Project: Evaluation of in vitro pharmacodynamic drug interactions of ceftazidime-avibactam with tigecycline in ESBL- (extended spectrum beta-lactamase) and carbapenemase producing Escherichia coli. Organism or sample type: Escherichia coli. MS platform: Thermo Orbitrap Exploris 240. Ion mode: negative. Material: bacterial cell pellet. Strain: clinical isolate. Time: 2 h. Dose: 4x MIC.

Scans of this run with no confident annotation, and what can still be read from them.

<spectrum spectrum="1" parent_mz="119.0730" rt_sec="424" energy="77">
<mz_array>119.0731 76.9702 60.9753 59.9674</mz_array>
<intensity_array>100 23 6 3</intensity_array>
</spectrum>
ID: Likely inorganic or metal-containing ion.

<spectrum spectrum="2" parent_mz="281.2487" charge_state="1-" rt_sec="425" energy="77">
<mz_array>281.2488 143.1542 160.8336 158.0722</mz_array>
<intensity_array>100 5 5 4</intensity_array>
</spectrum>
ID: Composition C18H33O2-; not identified further.

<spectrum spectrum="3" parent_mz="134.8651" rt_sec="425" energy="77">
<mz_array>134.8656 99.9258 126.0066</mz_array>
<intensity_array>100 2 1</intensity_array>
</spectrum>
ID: Likely inorganic or metal-containing ion. This scan alone may not settle the call.

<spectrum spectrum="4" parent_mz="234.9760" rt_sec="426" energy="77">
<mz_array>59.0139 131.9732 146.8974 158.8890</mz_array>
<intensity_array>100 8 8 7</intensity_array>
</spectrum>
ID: Likely inorganic or metal-containing ion. This scan alone may not settle the call.

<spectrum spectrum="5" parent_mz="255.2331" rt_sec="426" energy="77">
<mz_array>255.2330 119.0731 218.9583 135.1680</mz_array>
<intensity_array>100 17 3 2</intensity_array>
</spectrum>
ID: Ion formula probably C16H31O2-.

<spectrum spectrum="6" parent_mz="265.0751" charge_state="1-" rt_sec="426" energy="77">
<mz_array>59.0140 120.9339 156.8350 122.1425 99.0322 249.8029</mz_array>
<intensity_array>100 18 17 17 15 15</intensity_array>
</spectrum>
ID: C10H17O6S-; most likely C10H18O6S as [M-H]-. No structure assigned. This scan alone may not settle the call.
Peak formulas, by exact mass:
- m/z 59.0140 C2H3O2-

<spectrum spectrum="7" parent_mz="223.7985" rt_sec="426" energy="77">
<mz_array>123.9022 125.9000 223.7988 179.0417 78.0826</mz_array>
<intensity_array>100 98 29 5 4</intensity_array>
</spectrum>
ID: Likely inorganic or metal-containing ion.

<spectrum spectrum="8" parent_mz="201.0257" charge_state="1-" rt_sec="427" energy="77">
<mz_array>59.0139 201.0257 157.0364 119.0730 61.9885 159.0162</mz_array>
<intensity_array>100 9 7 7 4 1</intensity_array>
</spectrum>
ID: Formula candidates: C5H13O4S2-, score 0.10.

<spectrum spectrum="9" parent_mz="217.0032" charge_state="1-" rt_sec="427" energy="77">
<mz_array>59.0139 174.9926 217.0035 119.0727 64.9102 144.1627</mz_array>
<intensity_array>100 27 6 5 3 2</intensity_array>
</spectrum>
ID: Formula candidates: C4H11O6P2-, score 0.14. Mass differences fit C2H2O to 174.9926.

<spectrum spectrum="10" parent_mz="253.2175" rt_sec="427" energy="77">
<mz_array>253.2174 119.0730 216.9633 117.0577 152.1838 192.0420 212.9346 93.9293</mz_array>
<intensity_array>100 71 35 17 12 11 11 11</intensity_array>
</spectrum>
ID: Ion formula probably C16H29O2-. Much of the strong signal is not assigned to this ion. The spectrum may be mixed.

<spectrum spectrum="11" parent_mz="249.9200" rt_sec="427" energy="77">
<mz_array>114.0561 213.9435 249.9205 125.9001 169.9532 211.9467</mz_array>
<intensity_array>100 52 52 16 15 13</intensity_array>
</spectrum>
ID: Mass differences fit HCl to 213.9435, HPO3 to 169.9532.

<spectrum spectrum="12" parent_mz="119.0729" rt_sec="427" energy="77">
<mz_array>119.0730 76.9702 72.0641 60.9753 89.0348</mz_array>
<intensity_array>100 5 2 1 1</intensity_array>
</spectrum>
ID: Likely inorganic or metal-containing ion. This scan alone may not settle the call.

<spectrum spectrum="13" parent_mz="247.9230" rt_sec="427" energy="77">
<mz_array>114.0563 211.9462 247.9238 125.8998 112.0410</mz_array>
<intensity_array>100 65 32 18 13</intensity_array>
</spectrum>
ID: Likely inorganic or metal-containing ion. This scan alone may not settle the call.

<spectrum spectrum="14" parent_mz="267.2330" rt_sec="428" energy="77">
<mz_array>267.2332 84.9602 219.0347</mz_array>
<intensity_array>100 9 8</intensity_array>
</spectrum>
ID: Ion formula probably C17H31O2-. This scan alone may not settle the call.

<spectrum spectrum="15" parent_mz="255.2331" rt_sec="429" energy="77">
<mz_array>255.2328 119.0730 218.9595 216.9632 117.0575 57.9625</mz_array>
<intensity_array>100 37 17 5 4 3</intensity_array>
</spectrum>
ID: Ion formula probably C16H31O2-.

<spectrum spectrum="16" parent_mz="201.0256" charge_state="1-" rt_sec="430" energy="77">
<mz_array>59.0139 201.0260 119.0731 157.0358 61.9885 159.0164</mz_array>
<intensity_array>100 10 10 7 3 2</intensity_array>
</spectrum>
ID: Formula candidates: C5H13O4S2-, score 0.09.
